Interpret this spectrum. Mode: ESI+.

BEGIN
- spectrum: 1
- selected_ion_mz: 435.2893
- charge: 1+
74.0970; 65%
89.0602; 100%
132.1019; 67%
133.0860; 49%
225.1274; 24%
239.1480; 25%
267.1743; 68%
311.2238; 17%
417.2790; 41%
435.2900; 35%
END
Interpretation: Best ion formula, uncertain: C29H39O3+. RT 600 s.

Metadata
Source given for the study: environmental samples
Mass spectrometer: Q Exactive HF
Preparation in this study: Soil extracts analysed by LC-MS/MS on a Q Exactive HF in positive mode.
Method: positive mode LC-MS/MS, Q Exactive HF
Material: forest soil
Setting: forest
Project: Tuebingen Forest Soil Meta-Metabolome
Keywords: Soil, Meta-Metabolome
Repository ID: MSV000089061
